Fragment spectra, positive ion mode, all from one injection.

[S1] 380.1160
215.0702  100 [C13H11O3+], 112.0756  95 [C6H10NO+], 300.1586  68 [C18H22NO3+], 169.0647  52 [C12H9O+], 86.0965  31 [C5H12N+], 380.1160  28 [precursor], 187.0753  26 [C12H11O2+], 69.0701  24 [C5H9+], 197.0595  23 [C13H9O2+], 121.0648  18 [C8H9O+], 141.0698  14 [C11H9+], 84.0808  13 [C5H10N+], 173.0597  13 [C11H9O2+], 164.1069  11 [C10H14NO+], 149.0596  9 [C9H9O2+], 216.0738  7, 131.0489  7 [C9H7O+], 301.1620  6
What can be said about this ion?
C18H22NO6S+; most likely C18H21NO6S as [M+H]+. No structure assigned. RT 259 s.
Structure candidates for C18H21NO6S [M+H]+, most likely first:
- 5% O=C(C=CC=CC=Cc1ccc(OS(=O)(=O)O)c(O)c1)N1CCCCC1 (in silico)
- 5% O=C(C=CC=CC=Cc1ccc(O)c(OS(=O)(=O)O)c1)N1CCCCC1 (in silico)
- 90% not listed

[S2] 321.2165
196.1331  100 [C11H18NO2+], 136.1121  32 [C9H14N+], 261.1959  19 [C16H25N2O+], 95.0855  14 [C7H11+], 183.1743  11 [C12H23O+], 321.2151  11 [precursor], 109.1010  10 [C8H13+], 83.0858  10 [C6H11+], 81.0698  8 [C6H9+], 178.1230  8 [C11H16NO+], 165.1637  7 [C12H21+], 197.1371  6, 126.0913  6 [C7H12NO+], 123.1168  6 [C9H15+], 119.0854  6 [C9H11+], 147.1172  5 [C11H15+], 107.0854  5 [C8H11+], 93.0698  4 [C7H9+]
Annotation?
Best ion formula, uncertain: C18H29N2O3+. A better scan would help confirm this. RT 259 s.

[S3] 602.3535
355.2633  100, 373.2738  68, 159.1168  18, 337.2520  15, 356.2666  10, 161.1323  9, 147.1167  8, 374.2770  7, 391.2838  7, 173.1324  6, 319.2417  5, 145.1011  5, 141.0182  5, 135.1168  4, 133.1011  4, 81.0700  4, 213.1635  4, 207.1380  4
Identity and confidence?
Ion formula C30H52NO11+; adduct and structure open. RT 260 s.

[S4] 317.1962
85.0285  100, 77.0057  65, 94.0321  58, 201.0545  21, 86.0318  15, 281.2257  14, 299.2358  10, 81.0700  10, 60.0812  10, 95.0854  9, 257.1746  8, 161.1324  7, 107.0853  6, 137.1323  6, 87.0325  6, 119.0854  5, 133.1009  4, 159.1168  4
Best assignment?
Fragments with one fitting formula: 137.1323 C10H17+, 107.0853 C8H11+, 95.0854 C7H11+, 85.0285 C4H5O2+, 81.0700 C6H9+, 60.0812 C3H10N+. Formula: undetermined. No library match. RT 260 s.

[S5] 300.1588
281.2257  100, 86.0964  95 [C5H12N+], 130.0499  80 [C5H8NO3+], 215.0702  72 [C13H11O3+], 112.0757  66 [C6H10NO+], 81.0699  61 [C6H9+], 169.0648  56 [C12H9O+], 133.1012  52 [C10H13+], 226.1228  45 [C15H16NO+], 300.1597  43 [precursor], 69.0701  41 [C5H9+], 95.0854  39 [C7H11+], 159.1167  39 [C12H15+], 85.0285  38 [C4H5O2+], 132.1018  37 [C6H14NO2+], 107.0855  30 [C8H11+], 93.0699  29 [C7H9+], 282.2296  28
What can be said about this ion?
C18H22NO3+; most likely C18H21NO3 as [M+H]+. No structure assigned. RT 261 s.
Structure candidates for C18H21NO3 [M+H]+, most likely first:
- 44% O=C(C=CC=CC=Cc1ccc(O)c(O)c1)N1CCCCC1
- 3% O=C(CC=CC=Cc1ccc2c(c1)OCO2)N1CCCCC1
- 53% not listed

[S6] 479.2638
149.1324  100 [C11H17+], 303.2310  65 [C20H31O2+], 95.0855  63 [C7H11+], 121.1011  54 [C9H13+], 81.0700  49 [C6H9+], 107.0855  43 [C8H11+], 93.0699  41 [C7H9+], 135.1168  39 [C10H15+], 109.1012  38 [C8H13+], 163.1481  37 [C12H19+], 85.0285  22 [C4H5O2+], 123.1168  19 [C9H15+], 133.1010  17 [C10H13+], 161.1326  16 [C12H17+], 147.1167  16 [C11H15+], 229.1946  16 [C17H25+], 191.1793  16 [C14H23+], 119.0855  15 [C9H11+]
What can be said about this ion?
Best ion formula, uncertain: C26H39O8+. RT 261 s.

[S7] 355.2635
355.2631  100 [precursor], 162.1125  36, 153.1274  26 [C10H17O+], 159.1168  20 [C12H15+], 133.1012  18 [C10H13+], 107.0855  18 [C8H11+], 145.1014  16 [C11H13+], 147.1165  15 [C11H15+], 213.1634  15 [C16H21+], 93.0699  14 [C7H9+], 119.0855  14 [C9H11+], 135.1166  13 [C10H15+], 81.0701  13 [C6H9+], 95.0856  13 [C7H11+], 85.0285  13 [C4H5O2+], 199.1476  12 [C15H19+], 105.0698  12 [C8H9+], 185.1327  10 [C14H17+]
Annotation?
Ion formula C24H35O2+; adduct and structure open. Class: Steroids and steroid derivatives. RT 261 s.

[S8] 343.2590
162.1125  100 [C7H16NO3+], 182.1539  23 [C11H20NO+], 284.1850  21 [C15H26NO4+], 85.0284  9 [C4H5O2+], 343.2589  8 [precursor], 200.1642  4 [C11H22NO2+], 219.1745  4 [C15H23O+], 60.0812  4, 163.1162  3
Annotation?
Best ion formula, uncertain: C18H35N2O4+. RT 262 s.

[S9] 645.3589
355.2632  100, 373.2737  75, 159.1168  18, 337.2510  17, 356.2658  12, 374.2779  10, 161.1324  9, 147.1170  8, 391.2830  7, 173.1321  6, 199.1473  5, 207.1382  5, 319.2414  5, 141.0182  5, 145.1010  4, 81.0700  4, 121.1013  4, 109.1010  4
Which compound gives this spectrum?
Fragments with one fitting formula: 173.1321 C13H17+, 161.1324 C12H17+, 159.1168 C12H15+, 147.1170 C11H15+. Tentative formulas, best first: C34H54NaO10+ (95% of fragment height). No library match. RT 262 s.

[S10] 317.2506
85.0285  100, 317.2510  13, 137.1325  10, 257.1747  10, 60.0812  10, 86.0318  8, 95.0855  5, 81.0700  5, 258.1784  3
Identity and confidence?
Best ion formula, uncertain: C17H34NO4+. The selected precursor is its M+1 isotope peak. RT 262 s.

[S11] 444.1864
208.1333  100 [C12H18NO2+], 250.1436  94 [C14H20NO3+], 141.0183  32 [C6H5O4+], 205.0137  20, 107.0855  20 [C8H11+], 209.1172  19 [C12H17O3+], 233.0084  19, 95.0856  16 [C7H11+], 187.0023  15, 81.0701  15 [C6H9+], 121.1008  14 [C9H13+], 268.1536  12 [C14H22NO4+], 109.1013  12 [C8H13+], 215.1796  11 [C16H23+], 232.1323  11 [C14H18NO2+], 245.1066  10, 159.1168  10 [C12H15+], 83.0856  10 [C6H11+]
What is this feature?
C20H30NO10+; most likely C20H29NO10 as [M+H]+. No structure assigned. RT 263 s.

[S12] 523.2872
347.2554  100 [C17H35N2O5+], 251.2004  85 [C16H27O2+], 346.2434  45, 233.1899  42 [C16H25O+], 269.2104  42 [C16H29O3+], 205.1949  39 [C15H25+], 81.0700  37 [C6H9+], 135.1167  35 [C10H15+], 121.1012  30 [C9H13+], 109.1012  30 [C8H13+], 95.0855  29 [C7H11+], 123.1167  24 [C9H15+], 215.1794  24 [C16H23+], 93.0698  22 [C7H9+], 143.0703  21 [C7H11O3+], 69.0702  20 [C5H9+], 67.0545  19 [C5H7+], 345.2399  17
What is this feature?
C23H43N2O11+; most likely C23H39NO11 as [M+NH4]+. No structure assigned. RT 263 s.

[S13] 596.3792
138.0549  100 [C7H8NO2+], 204.0867  86 [C8H14NO5+], 126.0549  47 [C6H8NO2+], 168.0655  40 [C8H10NO3+], 186.0760  40 [C8H12NO4+], 144.0655  20 [C6H10NO3+], 84.0444  11 [C4H6NO+], 357.2785  5 [C24H37O2+], 98.0600  4 [C5H8NO+], 222.0973  4, 135.1167  3, 139.0582  3
What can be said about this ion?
Tentatively CC(=O)NC1C(OC2CC3C4CCC(C(C)CCC(=O)O)C4(C)CCC3C3(C)CCC(O)CC23)OC(CO)C(O)C1O or a related isomer (C32H53NO9, [M+H]+). RT 263 s.
Structure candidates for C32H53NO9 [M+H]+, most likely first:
- 11% CC(=O)NC1C(OC2CC3C4CCC(C(C)CCC(=O)O)C4(C)CCC3C3(C)CCC(O)CC23)OC(CO)C(O)C1O
- 8% CC(=O)NC1C(OC2CCC3(C)C(C2)CC(O)C2C3CCC3(C)C(C(C)CCC(=O)O)CCC23)OC(CO)C(O)C1O
- 5% CC(=O)NC1C(OC2CC3CC(O)CCC3(C)C3CCC4(C)C(C(C)CCC(=O)O)CCC4C23)OC(CO)C(O)C1O
- 5% CC(=O)NC1C(OC2CCC3(C)C(CCC4C3CC(O)C3(C)C(C(C)CCC(=O)O)CCC43)C2)OC(CO)C(O)C1O
- 4% CC(=O)NC1C(OC2CCC3(C)C(C2)C(O)CC2C4CCC(C(C)CCC(=O)O)C4(C)CCC23)OC(CO)C(O)C1O
- 67% not listed

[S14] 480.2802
251.2003  100 [C16H27O2+], 81.0700  54 [C6H9+], 95.0855  51 [C7H11+], 121.1011  48 [C9H13+], 109.1011  47 [C8H13+], 269.2086  45, 233.1898  45 [C16H25O+], 135.1167  41 [C10H15+], 205.1950  40 [C15H25+], 189.1636  33 [C14H21+], 123.1166  31 [C9H15+], 69.0701  30 [C5H9+], 207.1743  29 [C14H23O+], 143.0703  28 [C7H11O3+], 93.0698  27 [C7H9+], 107.0855  25 [C8H11+], 149.1324  25 [C11H17+], 133.1012  25 [C10H13+]
Which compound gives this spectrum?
C22H42NO10+; most likely C22H38O10 as [M+NH4]+. No structure assigned. RT 264 s.

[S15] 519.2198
165.0910  100 [C10H13O2+], 85.0285  82 [C4H5O2+], 342.2639  58, 343.1880  52 [C19H28NaO4+], 343.2663  23, 519.2193  22 [precursor], 283.1902  17 [C16H27O4+], 137.0597  14 [C8H9O2+], 389.2464  10, 181.1590  9 [C12H21O+], 163.1477  7 [C12H19+], 60.0813  6, 95.0856  6 [C7H11+], 157.0497  5 [C7H9O4+], 81.0700  5 [C6H9+], 147.0807  5 [C10H11O+], 284.1930  5, 119.0856  5 [C9H11+]
Identity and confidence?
C25H36NaO10+; most likely C25H36O10 as [M+Na]+. No structure assigned. Another ion of the same compound would help confirm this. RT 265 s.

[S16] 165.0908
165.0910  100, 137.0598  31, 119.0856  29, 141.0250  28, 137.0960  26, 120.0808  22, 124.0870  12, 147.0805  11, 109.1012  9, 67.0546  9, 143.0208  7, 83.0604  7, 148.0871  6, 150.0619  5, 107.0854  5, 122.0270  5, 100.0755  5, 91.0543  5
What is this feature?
Mass differences fit H2O to 147.0805, CO to 137.0960, C2H4 to 137.0598, CH2O2 to 119.0856. Fragments with one fitting formula: 148.0871 C8H10N3+, 137.0960 C9H13O+, 137.0598 C8H9O2+, 124.0870 C6H10N3+, 120.0808 C8H10N+, 119.0856 C9H11+, 109.1012 C8H13+, 107.0854 C8H11+, 91.0543 C7H7+, 67.0546 C5H7+. Formula: undetermined. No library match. RT 265 s.

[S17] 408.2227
155.1430  100 [C10H19O+], 137.1324  65 [C10H17+], 215.1643  35 [C12H23O3+], 81.0700  32 [C6H9+], 95.0854  24 [C7H11+], 197.1532  6 [C12H21O2+], 67.0545  5 [C5H7+], 123.1166  5 [C9H15+], 114.0661  4, 161.1325  4 [C12H17+], 138.1360  4, 156.1463  3, 179.1430  3
Best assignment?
C18H34NO9+; most likely C18H30O9 as [M+NH4]+. No structure assigned. RT 265 s.

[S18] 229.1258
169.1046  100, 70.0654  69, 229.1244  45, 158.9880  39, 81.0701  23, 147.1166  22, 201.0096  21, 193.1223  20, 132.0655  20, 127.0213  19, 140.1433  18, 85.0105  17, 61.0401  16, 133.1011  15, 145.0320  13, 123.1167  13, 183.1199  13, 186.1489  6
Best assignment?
Mass differences fit CH2O2 to 183.1199, C2H4O2 to 169.1046. Fragments with one fitting formula: 132.0655 C5H10NO3+, 123.1167 C9H15+, 81.0701 C6H9+, 70.0654 C4H8N+. Formula: undetermined. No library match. RT 267 s.

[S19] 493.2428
317.2105  100 [C20H29O3+], 121.1011  64 [C9H13+], 203.1794  59 [C15H23+], 299.1996  50 [C20H27O2+], 189.1637  43 [C14H21+], 119.0854  41 [C9H11+], 133.1011  39 [C10H13+], 127.0388  34 [C6H7O3+], 95.0855  34 [C7H11+], 149.1325  30 [C11H17+], 107.0854  30 [C8H11+], 81.0700  30 [C6H9+], 191.1793  28 [C14H23+], 147.1167  26 [C11H15+], 109.1011  26 [C8H13+], 135.1167  26 [C10H15+], 123.1167  25 [C9H15+], 229.1222  22 [C15H17O2+]
What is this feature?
Best ion formula, uncertain: C26H37O9+. RT 268 s.

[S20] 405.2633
369.2429  100 [C24H33O3+], 405.2658  93 [precursor], 209.1322  52 [C16H17+], 97.0647  51 [C6H9O+], 351.2312  38 [C24H31O2+], 333.2221  28 [C24H29O+], 227.1430  21 [C16H19O+], 95.0853  21 [C7H11+], 99.0441  20 [C5H7O2+], 161.1322  20 [C12H17+], 122.0270  18, 81.0699  18 [C6H9+], 145.1013  16 [C11H13+], 107.0854  15 [C8H11+], 137.1322  15 [C10H17+], 241.1592  15 [C17H21O+], 268.1823  15 [C19H24O+•], 119.0852  14 [C9H11+]
What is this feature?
Tentatively 7alpha,12alpha-dihydroxy-3-oxochol-4-en-24-oate, CC(CCC(=O)O)C1CCC2C3C(O)CC4=CC(=O)CCC4(C)C3CC(O)C12C or a related isomer (C24H36O5, [M+H]+). RT 268 s.
Structure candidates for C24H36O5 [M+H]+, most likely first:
- 36% 7alpha,12alpha-dihydroxy-3-oxochol-4-en-24-oate, CC(CCC(=O)O)C1CCC2C3C(O)CC4=CC(=O)CCC4(C)C3CC(O)C12C
- 12% 3alpha,12alpha-Dihydroxy-6-oxo-5beta-chol-7-en-24-oic Acid, CC(CCC(=O)O)C1CCC2C3=CC(=O)C4CC(O)CCC4(C)C3CC(O)C21C
- 52% not listed

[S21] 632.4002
385.3101  100, 403.3212  37 [C26H43O3+], 129.0911  28 [C7H13O2+], 367.2993  23, 349.2898  22, 253.1951  17 [C19H25+], 95.0856  15 [C7H11+], 141.0184  12 [C6H5O4+], 159.1170  11 [C12H15+], 145.1008  10 [C11H13+], 323.2735  10 [C24H35+], 133.1015  10 [C10H13+], 113.0965  9 [C7H13O+], 161.1319  6 [C12H17+], 213.1639  6 [C16H21+], 239.1794  5 [C18H23+], 107.0858  5 [C8H11+], 386.3120  5
Which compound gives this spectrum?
C32H58NO11+; most likely C32H54O11 as [M+NH4]+. No structure assigned. RT 269 s.

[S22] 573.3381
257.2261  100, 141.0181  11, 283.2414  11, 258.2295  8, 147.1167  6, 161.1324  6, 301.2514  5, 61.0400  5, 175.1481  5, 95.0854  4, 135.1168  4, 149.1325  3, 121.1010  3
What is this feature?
Tentative formulas, best first: C28H49N2O10+ (97% of fragment height). Assuming C28H49N2O10+: fragments: 301.2514 C21H33O+, 283.2414 C21H31+, 257.2261 C19H29+, 175.1481 C13H19+, 161.1324 C12H17+, 147.1167 C11H15+, 141.0181 C6H5O4+, 95.0854 C7H11+. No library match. RT 269 s.

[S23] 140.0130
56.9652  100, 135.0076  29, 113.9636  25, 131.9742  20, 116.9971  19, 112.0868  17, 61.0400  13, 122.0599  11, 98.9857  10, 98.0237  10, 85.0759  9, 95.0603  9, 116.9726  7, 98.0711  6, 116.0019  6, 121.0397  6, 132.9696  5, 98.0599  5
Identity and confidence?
Formula: undetermined. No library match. RT 271 s.

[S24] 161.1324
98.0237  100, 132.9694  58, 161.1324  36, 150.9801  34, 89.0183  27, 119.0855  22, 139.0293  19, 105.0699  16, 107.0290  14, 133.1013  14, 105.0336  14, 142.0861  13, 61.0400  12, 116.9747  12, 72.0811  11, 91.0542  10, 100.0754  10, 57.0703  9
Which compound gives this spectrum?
Ion formula C12H17+; adduct and structure open. A better scan would help confirm this. Much of the strong signal is not assigned to this ion. RT 271 s.

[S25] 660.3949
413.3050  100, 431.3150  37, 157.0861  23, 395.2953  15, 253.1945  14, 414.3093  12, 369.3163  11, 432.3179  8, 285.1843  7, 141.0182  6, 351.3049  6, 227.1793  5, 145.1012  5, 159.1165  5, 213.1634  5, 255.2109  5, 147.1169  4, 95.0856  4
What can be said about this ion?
C33H58NO12+; most likely C33H54O12 as [M+NH4]+. No structure assigned. RT 272 s.

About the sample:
Organism or sample type: Homo sapiens
Mass spectrometer: Q Exactive
Method: C18 RP-UHPLC, positive mode, Q Exactive
Material: urine
Study: IIN - Seed Urine Data
